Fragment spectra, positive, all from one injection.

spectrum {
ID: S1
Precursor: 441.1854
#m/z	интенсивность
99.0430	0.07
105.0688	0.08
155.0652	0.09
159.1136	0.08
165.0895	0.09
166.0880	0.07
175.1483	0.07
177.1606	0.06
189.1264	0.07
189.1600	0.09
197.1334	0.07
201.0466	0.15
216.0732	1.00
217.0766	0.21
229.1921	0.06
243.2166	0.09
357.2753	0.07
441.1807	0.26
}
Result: [M+Na]+ of C23H30O7; probably C=CCc1cc(OC)c(OC(C)C(O)c2cc(OC)c(OC)c(OC)c2)c(OC)c1 or a near isomer. Confidence 0.76. RT 8.6 min.
Possible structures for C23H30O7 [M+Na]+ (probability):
  C=CCc1cc(OC)c(OC(C)C(O)c2cc(OC)c(OC)c(OC)c2)c(OC)c1: 0.47
  CC=Cc1cc(OC)c(OC(C)C(O)c2cc(OC)c(OC)c(OC)c2)c(OC)c1: 0.14
  C=CCc1cc(OC)c(OC(CO)Cc2cc(OC)c(OC)c(OC)c2)c(OC)c1: 0.04
  not listed: 0.35
Peak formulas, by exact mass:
  441.1807 = C23H30NaO7+ precursor
  216.0732 = C11H13NaO3+•
  189.1264 = C13H17O+
  165.0895 = C10H13O2+
  105.0688 = C8H9+
  99.0430 = C5H7O2+

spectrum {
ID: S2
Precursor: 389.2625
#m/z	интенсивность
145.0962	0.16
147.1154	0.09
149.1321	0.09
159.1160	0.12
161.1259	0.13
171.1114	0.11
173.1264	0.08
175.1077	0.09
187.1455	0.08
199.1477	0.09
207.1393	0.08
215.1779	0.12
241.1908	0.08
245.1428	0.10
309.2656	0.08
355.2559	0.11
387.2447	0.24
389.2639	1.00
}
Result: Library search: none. Formula: undetermined. By mass alone: 159.1160 C12H15+, 149.1321 C11H17+, 147.1154 C11H15+. RT 8.6 min.

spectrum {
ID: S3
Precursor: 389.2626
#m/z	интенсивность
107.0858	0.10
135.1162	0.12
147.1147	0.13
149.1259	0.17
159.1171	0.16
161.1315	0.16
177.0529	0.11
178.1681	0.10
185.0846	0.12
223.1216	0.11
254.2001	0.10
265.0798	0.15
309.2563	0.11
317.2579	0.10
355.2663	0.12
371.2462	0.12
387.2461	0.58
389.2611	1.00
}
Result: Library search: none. Formula: undetermined. By mass alone: 161.1315 C12H17+, 135.1162 C10H15+. RT 8.8 min.

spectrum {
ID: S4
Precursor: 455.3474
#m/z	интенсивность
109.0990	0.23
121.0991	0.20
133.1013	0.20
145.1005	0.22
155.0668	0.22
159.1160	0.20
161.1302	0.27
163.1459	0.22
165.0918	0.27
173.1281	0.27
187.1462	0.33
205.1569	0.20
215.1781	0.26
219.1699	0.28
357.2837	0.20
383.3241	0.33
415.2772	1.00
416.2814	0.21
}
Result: Composition C30H47O3+; not identified further. Much of the strong signal is not assigned to this ion. RT 8.8 min.

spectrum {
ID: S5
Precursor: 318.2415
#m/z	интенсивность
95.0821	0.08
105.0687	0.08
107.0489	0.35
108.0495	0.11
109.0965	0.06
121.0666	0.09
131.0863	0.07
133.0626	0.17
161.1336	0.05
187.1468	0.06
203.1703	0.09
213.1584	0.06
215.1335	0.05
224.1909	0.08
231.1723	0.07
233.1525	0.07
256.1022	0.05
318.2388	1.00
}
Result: Ion C20H32NO2+, likely [M+H]+ of C20H31NO2; structure open. RT 8.8 min.

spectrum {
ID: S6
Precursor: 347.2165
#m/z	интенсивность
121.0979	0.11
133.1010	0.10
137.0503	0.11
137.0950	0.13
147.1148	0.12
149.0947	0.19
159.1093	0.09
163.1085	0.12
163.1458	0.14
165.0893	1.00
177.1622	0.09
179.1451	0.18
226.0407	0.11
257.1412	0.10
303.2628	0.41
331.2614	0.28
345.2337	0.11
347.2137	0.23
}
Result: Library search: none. Formula: undetermined. By mass alone: 133.1010 C10H13+. RT 9.0 min.

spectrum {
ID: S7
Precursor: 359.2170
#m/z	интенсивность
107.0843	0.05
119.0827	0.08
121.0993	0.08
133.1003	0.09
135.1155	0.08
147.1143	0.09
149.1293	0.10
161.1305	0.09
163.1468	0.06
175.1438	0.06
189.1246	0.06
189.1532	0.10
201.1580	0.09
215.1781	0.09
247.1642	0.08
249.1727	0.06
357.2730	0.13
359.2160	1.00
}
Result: Ion C20H32NaO4+, likely [M+Na]+ of C20H32O4; structure open. Confidence 0.79. RT 9.1 min.
Possible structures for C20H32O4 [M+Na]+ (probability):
  Dihydroagathic acid, C=C1CCC2C(C)(C(=O)O)CCCC2(C)C1CCC(C)CC(=O)O: 0.22
  not listed: 0.78
Peak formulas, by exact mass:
  359.2160 = C20H32NaO4+ precursor
  247.1642 = C14H24NaO2+
  215.1781 = C16H23+
  189.1246 = C11H18NaO+
  163.1468 = C12H19+
  161.1305 = C12H17+
  135.1155 = C10H15+
  133.1003 = C10H13+
  121.0993 = C9H13+
  107.0843 = C8H11+

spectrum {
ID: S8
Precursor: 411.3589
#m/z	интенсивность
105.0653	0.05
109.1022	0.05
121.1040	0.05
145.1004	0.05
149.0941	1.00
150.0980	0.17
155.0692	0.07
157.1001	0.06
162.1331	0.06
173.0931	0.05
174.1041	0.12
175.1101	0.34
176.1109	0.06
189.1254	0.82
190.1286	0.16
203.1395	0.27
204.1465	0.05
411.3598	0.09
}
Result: Ion formula probably C29H47O+. This scan alone may not settle the call. Confidence 0.75. RT 9.2 min.
Possible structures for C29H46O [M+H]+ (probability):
  Stigmasta-4,6-dien-3-one, CCC(CCC(C)C1CCC2C3C=CC4=CC(=O)CCC4(C)C3CCC12C)C(C)C: 0.10
  CC(C)=CCCC(C)CCCC(C)=CCCC1(C)CCc2cc(C)c(C)c(C)c2O1: 0.09
  not listed: 0.81
Peak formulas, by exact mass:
  411.3598 = C29H47O+ precursor
  189.1254 = C13H17O+
  175.1101 = C12H15O+
  157.1001 = C12H13+
  149.0941 = C10H13O+
  145.1004 = C11H13+

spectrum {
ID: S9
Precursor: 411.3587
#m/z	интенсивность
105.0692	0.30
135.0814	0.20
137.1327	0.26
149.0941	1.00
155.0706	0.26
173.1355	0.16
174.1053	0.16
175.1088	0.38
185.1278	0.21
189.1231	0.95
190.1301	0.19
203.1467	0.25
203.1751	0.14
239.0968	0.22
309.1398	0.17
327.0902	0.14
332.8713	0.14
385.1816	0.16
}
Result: Ion formula probably C29H47O+. Much of the strong signal is not assigned to this ion. RT 9.2 min.

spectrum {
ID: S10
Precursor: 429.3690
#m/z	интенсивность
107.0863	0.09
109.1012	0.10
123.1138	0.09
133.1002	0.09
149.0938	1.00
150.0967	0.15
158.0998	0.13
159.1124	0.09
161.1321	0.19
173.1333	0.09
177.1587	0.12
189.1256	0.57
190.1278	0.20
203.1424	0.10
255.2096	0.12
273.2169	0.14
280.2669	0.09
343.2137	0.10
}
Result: Ion formula probably C29H49O2+. Much of the strong signal is not assigned to this ion. RT 9.2 min.

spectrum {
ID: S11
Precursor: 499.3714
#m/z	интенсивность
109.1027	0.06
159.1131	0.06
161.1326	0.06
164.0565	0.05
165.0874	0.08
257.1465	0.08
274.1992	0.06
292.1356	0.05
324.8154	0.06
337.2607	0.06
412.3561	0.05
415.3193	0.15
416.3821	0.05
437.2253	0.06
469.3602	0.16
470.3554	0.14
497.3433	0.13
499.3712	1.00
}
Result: Ion formula probably C30H52NaO4+. RT 9.3 min.

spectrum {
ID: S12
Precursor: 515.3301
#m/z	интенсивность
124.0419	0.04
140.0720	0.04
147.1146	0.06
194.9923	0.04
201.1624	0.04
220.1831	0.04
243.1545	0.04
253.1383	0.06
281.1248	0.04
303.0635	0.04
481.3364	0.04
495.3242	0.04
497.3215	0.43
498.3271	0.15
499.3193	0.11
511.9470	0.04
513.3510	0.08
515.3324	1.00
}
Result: Ion formula probably C29H48NaO6+. Confidence 0.80. RT 9.3 min.
Peak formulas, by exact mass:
  515.3324 = C29H48NaO6+ precursor
  497.3215 = C29H46NaO5+ loss of H2O
  253.1383 = C12H22NaO4+
  243.1545 = C11H24NaO4+
  201.1624 = C15H21+

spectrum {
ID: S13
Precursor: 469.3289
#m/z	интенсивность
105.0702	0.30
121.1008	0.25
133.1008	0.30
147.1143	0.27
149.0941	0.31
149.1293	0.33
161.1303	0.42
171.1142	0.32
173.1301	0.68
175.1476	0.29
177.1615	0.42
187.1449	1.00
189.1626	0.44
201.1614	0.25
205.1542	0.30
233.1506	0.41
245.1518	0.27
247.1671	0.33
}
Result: Composition C30H45O4+; not identified further. This scan alone may not settle the call. Confidence 0.94. RT 9.4 min.
Peak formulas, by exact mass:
  247.1671 = C16H23O2+
  245.1518 = C16H21O2+
  233.1506 = C15H21O2+
  201.1614 = C15H21+
  189.1626 = C14H21+
  177.1615 = C13H21+
  175.1476 = C13H19+
  173.1301 = C13H17+
  161.1303 = C12H17+
  149.0941 = C10H13O+
  133.1008 = C10H13+
  121.1008 = C9H13+

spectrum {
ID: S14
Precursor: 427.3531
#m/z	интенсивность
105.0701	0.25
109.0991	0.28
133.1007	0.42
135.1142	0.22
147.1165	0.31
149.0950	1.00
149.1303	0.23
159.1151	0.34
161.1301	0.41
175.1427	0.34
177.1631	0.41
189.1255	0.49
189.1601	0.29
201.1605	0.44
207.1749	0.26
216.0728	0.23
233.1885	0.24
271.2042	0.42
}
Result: Ion C29H47O2+, likely [M+H]+ of C29H46O2; structure open. RT 9.4 min.

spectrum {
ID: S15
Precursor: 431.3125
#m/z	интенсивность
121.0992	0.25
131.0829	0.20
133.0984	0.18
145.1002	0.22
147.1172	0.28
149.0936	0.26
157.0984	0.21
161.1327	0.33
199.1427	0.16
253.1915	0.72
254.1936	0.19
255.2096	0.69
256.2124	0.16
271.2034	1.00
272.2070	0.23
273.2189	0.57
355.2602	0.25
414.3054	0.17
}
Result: Composition C27H43O4+; not identified further. This scan alone may not settle the call. RT 9.5 min.

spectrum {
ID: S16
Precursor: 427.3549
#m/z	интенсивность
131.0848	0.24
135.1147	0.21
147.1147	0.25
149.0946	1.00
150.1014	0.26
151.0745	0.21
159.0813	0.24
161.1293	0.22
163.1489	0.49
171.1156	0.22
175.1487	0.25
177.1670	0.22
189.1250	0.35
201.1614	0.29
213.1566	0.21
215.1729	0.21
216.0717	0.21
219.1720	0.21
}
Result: Ion formula probably C29H47O2+. Much of the strong signal is not assigned to this ion. RT 9.5 min.

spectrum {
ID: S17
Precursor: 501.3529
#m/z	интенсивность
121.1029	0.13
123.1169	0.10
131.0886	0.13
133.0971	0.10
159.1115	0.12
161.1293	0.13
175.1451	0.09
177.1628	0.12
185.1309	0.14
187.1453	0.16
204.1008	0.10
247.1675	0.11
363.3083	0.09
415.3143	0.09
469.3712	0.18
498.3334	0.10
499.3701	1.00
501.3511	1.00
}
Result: Ion formula probably C31H49O5+. RT 9.6 min.

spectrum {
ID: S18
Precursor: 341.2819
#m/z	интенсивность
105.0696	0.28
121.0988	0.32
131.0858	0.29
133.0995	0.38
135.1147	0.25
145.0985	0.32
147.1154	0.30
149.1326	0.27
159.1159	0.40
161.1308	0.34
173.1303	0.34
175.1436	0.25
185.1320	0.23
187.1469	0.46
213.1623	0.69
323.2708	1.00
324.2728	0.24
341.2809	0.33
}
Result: Ion C24H37O+, likely [M+H-2H2O]+ of C24H40O3; structure open. Likely class: Steroids and steroid derivatives. Confidence 0.78. RT 9.8 min.
Possible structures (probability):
  CC(CCC=O)C1CCC2C3C(O)CC4CCCCC4(C)C3CC(O)C12C as [M+H-2H2O]+: 0.06
  CC(CCC=O)C1CCC2C3CCC4CC(=O)CCC4(C)C3CCC12C as [M+H-H2O]+: 0.05
  Lithocholic acid, CC(CCC(=O)O)C1CCC2C3CCC4CC(O)CCC4(C)C3CCC12C as [M+H-2H2O]+: 0.04
  CC(CCC=O)C1CCC2C3CC(O)C4CC(O)CCC4(C)C3CCC12C as [M+H-2H2O]+: 0.03
  not listed: 0.82
Peak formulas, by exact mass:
  341.2809 = C24H37O+ precursor
  323.2708 = C24H35+ loss of H2O
  213.1623 = C16H21+
  187.1469 = C14H19+
  185.1320 = C14H17+
  173.1303 = C13H17+
  161.1308 = C12H17+
  159.1159 = C12H15+
  147.1154 = C11H15+
  133.0995 = C10H13+
  105.0696 = C8H9+

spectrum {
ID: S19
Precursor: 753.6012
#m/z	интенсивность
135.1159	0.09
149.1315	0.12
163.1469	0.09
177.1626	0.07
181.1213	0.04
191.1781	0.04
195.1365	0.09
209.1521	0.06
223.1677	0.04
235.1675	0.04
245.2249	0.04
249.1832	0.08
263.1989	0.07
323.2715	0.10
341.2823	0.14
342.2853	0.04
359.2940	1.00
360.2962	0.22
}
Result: Composition C48H81O6+; not identified further. RT 10.0 min.

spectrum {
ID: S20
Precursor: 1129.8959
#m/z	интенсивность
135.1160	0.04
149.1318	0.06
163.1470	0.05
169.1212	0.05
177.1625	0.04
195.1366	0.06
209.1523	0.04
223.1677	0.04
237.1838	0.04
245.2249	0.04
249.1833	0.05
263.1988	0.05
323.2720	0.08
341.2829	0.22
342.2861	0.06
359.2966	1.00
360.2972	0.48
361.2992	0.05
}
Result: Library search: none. Formula: undetermined. By mass alone: 163.1470 C12H19+, 149.1318 C11H17+. RT 10.0 min.

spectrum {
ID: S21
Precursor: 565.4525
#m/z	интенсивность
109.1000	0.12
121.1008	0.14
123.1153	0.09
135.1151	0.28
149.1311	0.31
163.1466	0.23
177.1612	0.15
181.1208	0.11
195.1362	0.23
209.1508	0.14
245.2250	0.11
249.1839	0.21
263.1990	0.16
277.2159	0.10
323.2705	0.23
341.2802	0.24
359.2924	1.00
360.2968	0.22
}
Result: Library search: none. Formula: undetermined. By mass alone: 163.1466 C12H19+, 149.1311 C11H17+, 135.1151 C10H15+, 123.1153 C9H15+, 121.1008 C9H13+, 109.1000 C8H13+. RT 10.0 min.

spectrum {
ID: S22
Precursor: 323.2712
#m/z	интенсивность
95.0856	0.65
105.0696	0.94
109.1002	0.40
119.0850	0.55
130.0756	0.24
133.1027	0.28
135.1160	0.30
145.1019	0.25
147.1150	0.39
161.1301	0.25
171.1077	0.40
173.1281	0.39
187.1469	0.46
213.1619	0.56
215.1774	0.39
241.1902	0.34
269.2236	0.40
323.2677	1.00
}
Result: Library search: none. Ranked ion formulas (unconfirmed): C24H35+, score 0.47. By mass alone: 147.1150 C11H15+, 135.1160 C10H15+, 119.0850 C9H11+, 109.1002 C8H13+, 105.0696 C8H9+, 95.0856 C7H11+. RT 10.0 min.

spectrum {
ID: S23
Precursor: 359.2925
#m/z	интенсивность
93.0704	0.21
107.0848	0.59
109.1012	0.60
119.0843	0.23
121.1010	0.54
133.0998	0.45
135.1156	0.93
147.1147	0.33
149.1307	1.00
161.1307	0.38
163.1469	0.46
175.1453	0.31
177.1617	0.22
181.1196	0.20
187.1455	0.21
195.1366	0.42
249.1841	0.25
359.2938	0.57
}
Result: Tentatively Lithocholic acid, CC(CCC(=O)O)C1CCC2C3CCC4CC(O)CCC4(C)C3CCC12C or a related isomer (C24H40O3, [M+H-H2O]+). Likely class: Steroids and steroid derivatives. Confidence 0.54. RT 10.2 min.
Possible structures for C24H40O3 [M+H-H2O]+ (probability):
  Lithocholic acid, CC(CCC(=O)O)C1CCC2C3CCC4CC(O)CCC4(C)C3CCC12C: 0.42
  CC(CCC(=O)O)C1CCC2C3CCC4CCCC(O)C4(C)C3CCC12C: 0.04
  CC(CCC1CCC2C3CCC4CC(O)CCC4(C)C3CCC12C)C(=O)O: 0.03
  not listed: 0.51
Peak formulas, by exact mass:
  359.2938 = C24H39O2+ precursor
  249.1841 = C16H25O2+
  195.1366 = C12H19O2+
  187.1455 = C14H19+
  177.1617 = C13H21+
  163.1469 = C12H19+
  161.1307 = C12H17+
  149.1307 = C11H17+
  147.1147 = C11H15+
  135.1156 = C10H15+
  133.0998 = C10H13+
  121.1010 = C9H13+
  119.0843 = C9H11+
  109.1012 = C8H13+
  107.0848 = C8H11+

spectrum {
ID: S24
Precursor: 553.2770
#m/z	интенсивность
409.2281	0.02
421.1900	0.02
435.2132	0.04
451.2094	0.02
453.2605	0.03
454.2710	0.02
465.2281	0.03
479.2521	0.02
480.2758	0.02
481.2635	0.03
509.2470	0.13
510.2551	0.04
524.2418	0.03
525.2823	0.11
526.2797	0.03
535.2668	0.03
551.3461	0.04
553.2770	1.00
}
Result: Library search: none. Formula: undetermined. Losses from the precursor: H2O to 535.2668, CO to 525.2823. RT 10.2 min.

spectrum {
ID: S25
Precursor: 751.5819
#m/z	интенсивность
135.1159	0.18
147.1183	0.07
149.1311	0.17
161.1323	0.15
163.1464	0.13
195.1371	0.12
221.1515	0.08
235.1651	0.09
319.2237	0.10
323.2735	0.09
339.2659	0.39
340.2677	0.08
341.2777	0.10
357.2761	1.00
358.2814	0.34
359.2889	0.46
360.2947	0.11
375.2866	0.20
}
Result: Ion formula probably C48H79O6+. Likely class: Steroids and steroid derivatives. Confidence 0.82. RT 10.2 min.
Peak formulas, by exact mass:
  375.2866 = C24H39O3+
  357.2761 = C24H37O2+
  339.2659 = C24H35O+
  319.2237 = C20H31O3+
  221.1515 = C14H21O2+
  195.1371 = C12H19O2+
  163.1464 = C12H19+
  161.1323 = C12H17+
  149.1311 = C11H17+
  135.1159 = C10H15+

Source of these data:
Listed for the study as a whole: Homo sapiens, Rattus norvegicus
Mass spectrometer: maXis
Preparation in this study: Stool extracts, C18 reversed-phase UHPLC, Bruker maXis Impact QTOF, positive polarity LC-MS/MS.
Material: stool
Method: C18 RP-UHPLC, positive mode, Bruker maXis Impact
Dataset: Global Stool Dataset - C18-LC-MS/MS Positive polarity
Keywords: Stool
Repository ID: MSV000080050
